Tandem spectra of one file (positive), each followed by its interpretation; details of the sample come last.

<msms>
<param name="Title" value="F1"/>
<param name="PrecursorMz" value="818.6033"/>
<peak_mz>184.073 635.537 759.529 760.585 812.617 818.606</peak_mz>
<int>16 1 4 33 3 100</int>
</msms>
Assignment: Ion formula probably C48H85NO7P+. Elutes at 7.2 min.

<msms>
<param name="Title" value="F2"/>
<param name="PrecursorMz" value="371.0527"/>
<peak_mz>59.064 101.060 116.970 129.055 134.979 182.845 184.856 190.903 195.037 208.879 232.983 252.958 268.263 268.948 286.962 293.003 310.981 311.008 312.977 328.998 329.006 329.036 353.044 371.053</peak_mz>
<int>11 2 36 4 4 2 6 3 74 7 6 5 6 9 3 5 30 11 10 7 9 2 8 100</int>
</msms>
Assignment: Reads as metal adduct ion. This scan alone may not settle the call. Elutes at 7.6 min.

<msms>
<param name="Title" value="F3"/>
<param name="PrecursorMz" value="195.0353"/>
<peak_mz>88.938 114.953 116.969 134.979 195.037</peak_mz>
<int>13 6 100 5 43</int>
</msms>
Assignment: Reads as inorganic or metal-containing ion. Elutes at 7.4 min.

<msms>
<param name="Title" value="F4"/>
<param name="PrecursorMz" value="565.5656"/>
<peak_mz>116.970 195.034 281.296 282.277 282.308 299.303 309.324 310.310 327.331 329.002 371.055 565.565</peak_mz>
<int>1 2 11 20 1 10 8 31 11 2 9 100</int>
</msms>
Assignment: Ion formula probably C36H73N2O2+. This spectrum alone may not be enough to confirm it. Elutes at 7.8 min.

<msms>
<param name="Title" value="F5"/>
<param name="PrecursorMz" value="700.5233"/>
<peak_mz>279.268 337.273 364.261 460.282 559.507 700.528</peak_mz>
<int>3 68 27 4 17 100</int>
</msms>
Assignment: A weak lead: PE O-34:3, C39H74NO7P, [M+H]+. Elutes at 6.8 min.
Peak formulas, by exact mass: 337.273 = C21H37O3+; 364.261 = C18H39NO4P+; 460.282 = C23H43NO6P+; 559.507 = C37H67O3+ (loss of C2H8NO4P); 700.528 = C39H75NO7P+ precursor

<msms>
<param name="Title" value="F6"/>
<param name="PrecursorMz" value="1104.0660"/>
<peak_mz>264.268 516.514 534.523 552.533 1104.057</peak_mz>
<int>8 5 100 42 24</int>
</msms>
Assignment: Ion formula probably C70H139N2O6+. Much of the strong signal is not assigned to this ion. Elutes at 7.3 min.

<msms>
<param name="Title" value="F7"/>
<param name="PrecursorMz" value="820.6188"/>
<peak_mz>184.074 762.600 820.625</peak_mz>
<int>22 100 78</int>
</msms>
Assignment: Ion formula probably C48H87NO7P+. This scan alone may not settle the call. Elutes at 7.3 min.

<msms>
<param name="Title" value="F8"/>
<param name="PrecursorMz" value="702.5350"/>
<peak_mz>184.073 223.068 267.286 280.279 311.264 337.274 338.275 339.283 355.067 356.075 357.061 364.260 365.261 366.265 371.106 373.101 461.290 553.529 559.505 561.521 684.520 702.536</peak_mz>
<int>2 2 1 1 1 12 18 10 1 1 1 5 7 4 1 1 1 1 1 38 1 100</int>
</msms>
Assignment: Ion formula probably C39H75NO7P+. What was isolated is the M+2 isotope of that ion. Elutes at 6.8 min.

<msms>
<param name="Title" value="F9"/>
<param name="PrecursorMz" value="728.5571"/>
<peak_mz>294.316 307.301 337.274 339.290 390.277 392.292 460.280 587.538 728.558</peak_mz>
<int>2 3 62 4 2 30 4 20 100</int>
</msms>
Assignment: A weak lead: PE O-36:3, C41H78NO7P, [M+H]+. Elutes at 7.4 min.
Peak formulas, by exact mass: 307.301 = C21H39O+; 337.274 = C21H37O3+; 339.290 = C21H39O3+; 392.292 = C20H43NO4P+; 460.280 = C23H43NO6P+; 587.538 = C39H71O3+ (loss of C2H8NO4P); 728.558 = C41H79NO7P+ precursor

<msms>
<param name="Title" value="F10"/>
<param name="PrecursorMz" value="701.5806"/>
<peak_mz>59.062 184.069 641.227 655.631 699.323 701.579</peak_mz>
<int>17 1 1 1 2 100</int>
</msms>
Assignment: Composition C43H77N2O5+; not identified further. This ion alone may not settle the call. Elutes at 7.7 min.

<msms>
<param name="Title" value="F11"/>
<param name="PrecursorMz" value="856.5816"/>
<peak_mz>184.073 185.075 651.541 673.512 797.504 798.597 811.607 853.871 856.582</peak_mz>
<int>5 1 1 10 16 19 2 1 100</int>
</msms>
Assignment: Composition C48H84NNaO8P+; not identified further. Elutes at 6.9 min.

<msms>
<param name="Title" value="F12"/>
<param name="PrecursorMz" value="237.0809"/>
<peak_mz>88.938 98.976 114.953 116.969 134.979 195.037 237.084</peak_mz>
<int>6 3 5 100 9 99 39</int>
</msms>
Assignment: Reads as calcium adduct ion (CaC8H21O3S+). Elutes at 7.1 min.

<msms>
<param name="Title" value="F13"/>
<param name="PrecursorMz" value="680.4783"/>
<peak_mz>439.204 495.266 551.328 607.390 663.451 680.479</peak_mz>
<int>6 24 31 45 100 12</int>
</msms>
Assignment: Likely Tris(2,4-di-tert-butylphenyl)phosphate, CC(C)(C)c1ccc(OP(=O)(Oc2ccc(C(C)(C)C)cc2C(C)(C)C)Oc2ccc(C(C)(C)C)cc2C(C)(C)C)c(C(C)(C)C)c1 or a close isomer (C42H63O4P, [M+NH4]+). Class: Organic phosphoric acids and derivatives. Elutes at 7.7 min.
Peak formulas, by exact mass: 439.204 = C26H32O4P+; 495.266 = C30H40O4P+ (loss of C12H27N); 551.328 = C34H48O4P+ (loss of C8H19N); 607.390 = C38H56O4P+ (loss of C4H11N); 663.451 = C42H64O4P+ (loss of NH3); 680.479 = C42H67NO4P+ precursor
Chance of each structure for C42H63O4P [M+NH4]+: Tris(2,4-di-tert-butylphenyl)phosphate, CC(C)(C)c1ccc(OP(=O)(Oc2ccc(C(C)(C)C)cc2C(C)(C)C)Oc2ccc(C(C)(C)C)cc2C(C)(C)C)c(C(C)(C)C)c1 36%; tris(3,5-ditert-butylphenyl) phosphate, CC(C)(C)c1cc(OP(=O)(Oc2cc(C(C)(C)C)cc(C(C)(C)C)c2)Oc2cc(C(C)(C)C)cc(C(C)(C)C)c2)cc(C(C)(C)C)c1 4%; something else 60%

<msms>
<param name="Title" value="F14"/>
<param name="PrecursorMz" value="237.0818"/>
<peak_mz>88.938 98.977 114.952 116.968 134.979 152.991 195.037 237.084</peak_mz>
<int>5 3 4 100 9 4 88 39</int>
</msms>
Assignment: Reads as calcium adduct ion (CaC8H21O3S+). Elutes at 7.6 min.

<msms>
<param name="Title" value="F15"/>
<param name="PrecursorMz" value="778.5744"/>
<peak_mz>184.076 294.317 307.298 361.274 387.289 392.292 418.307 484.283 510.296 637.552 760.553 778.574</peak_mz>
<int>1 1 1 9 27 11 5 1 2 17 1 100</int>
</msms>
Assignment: A weak lead: PE O-40:6, C45H80NO7P, [M+H]+. Elutes at 7.4 min.
Peak formulas, by exact mass: 307.298 = C21H39O+; 361.274 = C23H37O3+; 387.289 = C25H39O3+; 392.292 = C20H43NO4P+; 418.307 = C22H45NO4P+; 510.296 = C27H45NO6P+; 778.574 = C45H81NO7P+ precursor

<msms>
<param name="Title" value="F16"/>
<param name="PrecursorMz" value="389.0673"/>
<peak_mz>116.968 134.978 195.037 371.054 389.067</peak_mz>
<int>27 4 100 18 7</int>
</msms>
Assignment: The ion at 195.037 would be the monomer if this is a proton-bound dimer. Formula candidates: C13H18N4O6PS+ (score 0.23, explains 77%). Elutes at 7.6 min.

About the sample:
Organism: Homo sapiens
Study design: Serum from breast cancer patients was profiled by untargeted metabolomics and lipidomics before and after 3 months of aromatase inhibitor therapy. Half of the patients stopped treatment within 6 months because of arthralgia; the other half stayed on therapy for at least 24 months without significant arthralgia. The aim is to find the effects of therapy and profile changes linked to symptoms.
Sample: time: baseline; clinical group: stopped therapy within 6 months due to arthralgia; material: serum; treatment: before aromatase inhibitor therapy; method: positive mode
Data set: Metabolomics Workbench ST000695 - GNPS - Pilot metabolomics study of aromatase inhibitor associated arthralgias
